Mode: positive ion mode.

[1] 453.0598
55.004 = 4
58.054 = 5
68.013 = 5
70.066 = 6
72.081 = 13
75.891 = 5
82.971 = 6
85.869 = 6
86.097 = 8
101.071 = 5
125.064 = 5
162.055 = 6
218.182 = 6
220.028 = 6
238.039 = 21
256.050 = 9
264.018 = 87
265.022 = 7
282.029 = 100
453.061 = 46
Fragments with one fitting formula: 101.071 C4H9N2O+, 86.097 C5H12N+, 72.081 C4H10N+, 70.066 C4H8N+, 68.013 C3H2NO+. No confident formula. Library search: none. RT 89 s.

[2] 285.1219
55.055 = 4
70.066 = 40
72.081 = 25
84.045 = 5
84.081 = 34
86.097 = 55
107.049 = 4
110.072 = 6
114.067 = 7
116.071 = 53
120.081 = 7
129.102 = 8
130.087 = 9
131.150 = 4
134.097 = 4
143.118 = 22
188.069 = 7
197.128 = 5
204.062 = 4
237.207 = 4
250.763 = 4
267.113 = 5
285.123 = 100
Formula candidates: C16H17N2O3+ 0.50. If right, neutral C16H16N2O3, [M+H]+. Assuming C16H17N2O3+: peaks explained: 267.113 C16H15N2O2+, 134.097 C9H12N+, 130.087 C6H12NO2+, 120.081 C8H10N+, 116.071 C5H10NO2+, 107.049 C7H7O+, 84.081 C5H10N+, 84.045 C4H6NO+, 72.081 C4H10N+, 70.066 C4H8N+, 55.055 C4H7+. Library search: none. RT 122 s.

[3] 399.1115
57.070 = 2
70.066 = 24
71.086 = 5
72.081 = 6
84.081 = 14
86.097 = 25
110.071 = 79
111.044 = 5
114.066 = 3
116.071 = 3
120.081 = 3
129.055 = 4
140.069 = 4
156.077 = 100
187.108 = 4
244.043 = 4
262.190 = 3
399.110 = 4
Formula candidates: C19H19N4O4S+ 0.62. If right, neutral C19H18N4O4S, [M+H]+. Assuming C19H19N4O4S+: peaks explained: 244.043 C13H10NO2S+, 156.077 C6H10N3O2+, 129.055 C6H9O3+, 111.044 C6H7O2+, 110.071 C5H8N3+, 86.097 C5H12N+, 84.081 C5H10N+, 72.081 C4H10N+, 71.086 C5H11+, 70.066 C4H8N+. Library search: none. RT 115 s.

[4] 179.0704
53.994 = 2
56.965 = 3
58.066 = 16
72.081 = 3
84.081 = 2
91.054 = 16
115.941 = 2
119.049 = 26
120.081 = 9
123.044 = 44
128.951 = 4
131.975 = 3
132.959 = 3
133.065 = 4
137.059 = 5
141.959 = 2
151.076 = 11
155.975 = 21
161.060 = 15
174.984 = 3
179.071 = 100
Losses from the precursor: H2O to 161.060, CO to 151.076, C2H2O to 137.059, C2H4O2 to 119.049. Fragments with one fitting formula: 123.044 C7H7O2+, 91.054 C7H7+, 72.081 C4H10N+, 58.066 C3H8N+. Often a marker: 91.054 (benzyl or tropylium); isomers are possible. No confident formula. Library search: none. RT 128 s.

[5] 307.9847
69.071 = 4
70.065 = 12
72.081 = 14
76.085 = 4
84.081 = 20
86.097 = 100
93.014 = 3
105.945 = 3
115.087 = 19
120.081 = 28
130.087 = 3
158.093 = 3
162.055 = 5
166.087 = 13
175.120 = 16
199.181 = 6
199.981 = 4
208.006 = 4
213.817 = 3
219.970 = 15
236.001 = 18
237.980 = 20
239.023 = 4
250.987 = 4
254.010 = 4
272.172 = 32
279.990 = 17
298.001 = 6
Probably not a sample metabolite as such: iron adduct ion, FeC11H10NO6+. This scan alone may not settle the call. RT 93 s.

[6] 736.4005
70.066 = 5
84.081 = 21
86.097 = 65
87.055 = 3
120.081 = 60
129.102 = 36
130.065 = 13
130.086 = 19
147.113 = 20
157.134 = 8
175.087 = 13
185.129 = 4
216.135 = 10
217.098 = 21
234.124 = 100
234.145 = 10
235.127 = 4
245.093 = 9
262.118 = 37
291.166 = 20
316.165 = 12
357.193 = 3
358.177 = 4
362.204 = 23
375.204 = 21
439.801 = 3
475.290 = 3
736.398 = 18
Ion formula probably C33H54N9O10+. Likely class: Polypeptides. RT 137 s.
Fragment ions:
70.066 = C4H8N+
84.081 = C5H10N+
86.097 = C5H12N+
120.081 = C8H10N+
129.102 = C6H13N2O+
130.065 = C9H8N+
130.086 = C6H12NO2+
147.113 = C6H15N2O2+
157.134 = C8H17N2O+
175.087 = C10H11N2O+
185.129 = C9H17N2O2+
216.135 = C9H18N3O3+
217.098 = C12H13N2O2+
234.124 = C12H16N3O2+
234.145 = C9H20N3O4+
245.093 = C13H13N2O3+
262.118 = C13H16N3O3+
291.166 = C11H23N4O5+
316.165 = C17H22N3O3+
736.398 = C33H54N9O10+ precursor

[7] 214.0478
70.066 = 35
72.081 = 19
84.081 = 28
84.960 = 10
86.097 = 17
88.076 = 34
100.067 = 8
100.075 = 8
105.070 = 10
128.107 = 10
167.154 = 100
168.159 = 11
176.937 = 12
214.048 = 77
Fragments with one fitting formula: 105.070 C8H9+, 88.076 C4H10NO+, 72.081 C4H10N+, 70.066 C4H8N+. Often a marker: 70.066 (proline immonium); isomers are possible. No confident formula. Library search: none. RT 134 s.

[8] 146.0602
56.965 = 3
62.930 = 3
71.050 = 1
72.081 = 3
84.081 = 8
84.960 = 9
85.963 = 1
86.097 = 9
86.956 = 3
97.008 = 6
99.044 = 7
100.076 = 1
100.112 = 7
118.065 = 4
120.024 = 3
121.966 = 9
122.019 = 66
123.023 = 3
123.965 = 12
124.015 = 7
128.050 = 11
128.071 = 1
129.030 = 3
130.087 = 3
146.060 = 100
Ion formula probably C9H8NO+. RT 133 s.

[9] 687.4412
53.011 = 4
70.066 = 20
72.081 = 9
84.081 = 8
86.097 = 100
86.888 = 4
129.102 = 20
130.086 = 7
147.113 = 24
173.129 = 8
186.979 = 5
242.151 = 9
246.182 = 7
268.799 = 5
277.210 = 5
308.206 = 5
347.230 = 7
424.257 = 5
Likely formula C31H58N8O9 ([M+H]+, ion C31H59N8O9+). RT 135 s.
Fragment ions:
70.066 = C4H8N+
72.081 = C4H10N+
84.081 = C5H10N+
86.097 = C5H12N+
129.102 = C6H13N2O+
130.086 = C6H12NO2+
147.113 = C6H15N2O2+
173.129 = C8H17N2O2+
246.182 = C11H24N3O3+
277.210 = C9H25N8O2+
308.206 = C14H30NO6+
Structure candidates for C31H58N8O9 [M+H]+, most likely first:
CCC(C)C(N)C(=O)NC(CCC(N)=O)C(=O)NC(C(=O)NC(C(=O)NC(C(=O)NC(CCCCN)C(=O)O)C(C)C)C(C)O)C(C)C (in silico) (0.10)
not listed (0.90)

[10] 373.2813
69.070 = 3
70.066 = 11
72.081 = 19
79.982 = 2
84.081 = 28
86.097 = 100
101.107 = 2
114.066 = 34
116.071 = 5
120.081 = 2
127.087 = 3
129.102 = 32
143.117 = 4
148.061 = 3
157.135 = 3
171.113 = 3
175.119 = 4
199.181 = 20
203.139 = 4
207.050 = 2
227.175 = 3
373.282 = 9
[M+H]+ of C18H36N4O4; a weak lead is Ile-Lys-Leu, CCC(C)C(N)C(=O)NC(CCCCN)C(=O)NC(CC(C)C)C(=O)O or something close to it. Likely class: Polypeptides. RT 113 s.
Fragment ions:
70.066 = C4H8N+
72.081 = C4H10N+
84.081 = C5H10N+
86.097 = C5H12N+
114.066 = C4H8N3O+
129.102 = C6H13N2O+
175.119 = C6H15N4O2+
199.181 = C11H23N2O+
373.282 = C18H37N4O4+ precursor

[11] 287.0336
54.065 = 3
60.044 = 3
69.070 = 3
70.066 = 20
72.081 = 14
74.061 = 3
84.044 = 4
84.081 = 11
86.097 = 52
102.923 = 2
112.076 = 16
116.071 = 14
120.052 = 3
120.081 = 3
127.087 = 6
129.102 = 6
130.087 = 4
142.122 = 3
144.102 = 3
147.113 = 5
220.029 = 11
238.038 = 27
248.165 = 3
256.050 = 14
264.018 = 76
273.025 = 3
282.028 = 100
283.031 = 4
Fragments with one fitting formula: 86.097 C5H12N+, 84.081 C5H10N+, 72.081 C4H10N+, 70.066 C4H8N+. Often a marker: 86.097 (leucine or isoleucine immonium), 70.066 (proline immonium); isomers are possible. No confident formula. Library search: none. RT 87 s.

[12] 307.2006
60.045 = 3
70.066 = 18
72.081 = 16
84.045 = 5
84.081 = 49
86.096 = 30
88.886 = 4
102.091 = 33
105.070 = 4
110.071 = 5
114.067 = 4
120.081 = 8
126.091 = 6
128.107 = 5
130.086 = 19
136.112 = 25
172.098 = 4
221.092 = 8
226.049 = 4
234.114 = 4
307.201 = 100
Likely formula C17H26N2O3 ([M+H]+, ion C17H27N2O3+). RT 75 s.
Fragment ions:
60.045 = C2H6NO+
70.066 = C4H8N+
72.081 = C4H10N+
84.045 = C4H6NO+
84.081 = C5H10N+
86.096 = C5H12N+
102.091 = C5H12NO+
105.070 = C8H9+
120.081 = C8H10N+
126.091 = C7H12NO+
128.107 = C7H14NO+
130.086 = C6H12NO2+
136.112 = C9H14N+
221.092 = C11H13N2O3+
234.114 = C13H16NO3+
307.201 = C17H27N2O3+ precursor
Structure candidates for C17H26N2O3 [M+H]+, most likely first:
CC(=O)NC(CCCCNCCCc1ccccc1)C(=O)O (in silico) (0.15)
not listed (0.85)

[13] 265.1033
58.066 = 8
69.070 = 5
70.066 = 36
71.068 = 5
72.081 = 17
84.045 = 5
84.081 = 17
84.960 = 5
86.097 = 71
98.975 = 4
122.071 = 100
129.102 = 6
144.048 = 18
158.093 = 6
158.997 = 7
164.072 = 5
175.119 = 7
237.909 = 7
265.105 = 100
Fragments with one fitting formula: 158.093 C6H12N3O2+, 129.102 C6H13N2O+, 122.071 C6H8N3+, 84.045 C4H6NO+, 72.081 C4H10N+, 70.066 C4H8N+, 69.070 C5H9+, 58.066 C3H8N+. Often a marker: 70.066 (proline immonium); isomers are possible. No confident formula. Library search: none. RT 77 s.

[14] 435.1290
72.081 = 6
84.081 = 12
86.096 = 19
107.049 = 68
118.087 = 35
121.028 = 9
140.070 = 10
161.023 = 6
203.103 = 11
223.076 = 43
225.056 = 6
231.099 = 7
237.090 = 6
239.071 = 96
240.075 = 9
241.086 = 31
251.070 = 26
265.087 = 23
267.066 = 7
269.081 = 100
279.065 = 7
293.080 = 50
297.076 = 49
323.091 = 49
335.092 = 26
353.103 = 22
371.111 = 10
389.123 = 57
Losses from the precursor: CH2O2 to 389.123. Fragments with one fitting formula: 118.087 C5H12NO2+, 107.049 C7H7O+, 86.096 C5H12N+, 84.081 C5H10N+, 72.081 C4H10N+. Often a marker: 86.096 (leucine or isoleucine immonium); isomers are possible. Formula candidates: C22H19N4O6+ 0.23. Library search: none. RT 106 s.

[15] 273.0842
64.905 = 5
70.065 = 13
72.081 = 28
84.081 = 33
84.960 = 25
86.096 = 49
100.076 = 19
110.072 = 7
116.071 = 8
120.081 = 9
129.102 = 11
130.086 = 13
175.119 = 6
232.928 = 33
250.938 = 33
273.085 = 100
Ion formula C12H14N2NaO4+; adduct and structure open. Another ion of the same compound would help confirm this. RT 73 s.

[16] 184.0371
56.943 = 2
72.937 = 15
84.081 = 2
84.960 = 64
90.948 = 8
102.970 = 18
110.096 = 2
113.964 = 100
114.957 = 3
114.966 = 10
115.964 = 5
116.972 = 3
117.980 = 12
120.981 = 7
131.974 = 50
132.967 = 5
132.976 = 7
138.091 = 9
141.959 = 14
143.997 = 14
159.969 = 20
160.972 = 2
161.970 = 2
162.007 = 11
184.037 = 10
Likely inorganic or metal-containing ion. RT 136 s.

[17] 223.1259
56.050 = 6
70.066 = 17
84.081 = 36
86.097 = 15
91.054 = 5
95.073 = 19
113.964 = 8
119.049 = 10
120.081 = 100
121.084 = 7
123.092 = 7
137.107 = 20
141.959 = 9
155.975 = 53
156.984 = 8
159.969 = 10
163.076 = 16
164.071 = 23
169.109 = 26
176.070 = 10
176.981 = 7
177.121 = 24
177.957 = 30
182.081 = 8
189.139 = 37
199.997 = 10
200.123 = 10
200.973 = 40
Losses from the precursor: H2S to 189.139, CH2O2 to 177.121. Fragments with one fitting formula: 137.107 C8H13N2+, 123.092 C7H11N2+, 120.081 C8H10N+, 86.097 C5H12N+, 84.081 C5H10N+, 70.066 C4H8N+, 56.050 C3H6N+. Often a marker: 120.081 (phenylalanine immonium), 86.097 (leucine or isoleucine immonium), 84.081 (lysine or pipecolate immonium); isomers are possible. No confident formula. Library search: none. RT 136 s.

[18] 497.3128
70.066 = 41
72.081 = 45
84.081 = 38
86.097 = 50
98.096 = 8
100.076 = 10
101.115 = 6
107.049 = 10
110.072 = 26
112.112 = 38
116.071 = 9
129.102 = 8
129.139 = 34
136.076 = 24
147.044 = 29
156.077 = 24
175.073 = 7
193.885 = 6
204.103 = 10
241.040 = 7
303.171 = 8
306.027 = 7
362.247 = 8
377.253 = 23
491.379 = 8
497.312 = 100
Likely formula C28H40N4O4 ([M+H]+, ion C28H41N4O4+). This scan alone may not settle the call. RT 125 s.
Fragment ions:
70.066 = C4H8N+
72.081 = C4H10N+
84.081 = C5H10N+
86.097 = C5H12N+
98.096 = C6H12N+
100.076 = C5H10NO+
107.049 = C7H7O+
110.072 = C5H8N3+
112.112 = C7H14N+
116.071 = C5H10NO2+
129.102 = C6H13N2O+
129.139 = C7H17N2+
136.076 = C8H10NO+
147.044 = C9H7O2+
156.077 = C6H10N3O2+
204.103 = C12H14NO2+
303.171 = C17H23N2O3+
362.247 = C25H32NO+
377.253 = C20H33N4O3+
497.312 = C28H41N4O4+ precursor
Structure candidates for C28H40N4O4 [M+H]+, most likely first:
O=C1CC(c2ccc(O)cc2)NCCCNCCCCN(C(=O)CCc2ccc(O)cc2)CCCN1 (in silico) (0.16)
not listed (0.84)

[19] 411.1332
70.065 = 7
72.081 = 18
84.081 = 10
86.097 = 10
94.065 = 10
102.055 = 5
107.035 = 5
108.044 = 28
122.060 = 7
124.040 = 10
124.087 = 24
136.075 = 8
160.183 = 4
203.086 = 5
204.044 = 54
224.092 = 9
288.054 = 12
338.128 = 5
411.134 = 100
Likely formula C17H22N4O6S ([M+H]+, ion C17H23N4O6S+). RT 85 s.
Fragment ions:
70.065 = C4H8N+
72.081 = C4H10N+
84.081 = C5H10N+
86.097 = C5H12N+
94.065 = C6H8N+
102.055 = C4H8NO2+
107.035 = C4H3N4+
108.044 = C6H6NO+
122.060 = C7H8NO+
124.040 = C6H6NO2+
124.087 = C6H10N3+
136.075 = C8H10NO+
224.092 = C11H14NO4+
288.054 = C11H14NO6S+
411.134 = C17H23N4O6S+ precursor
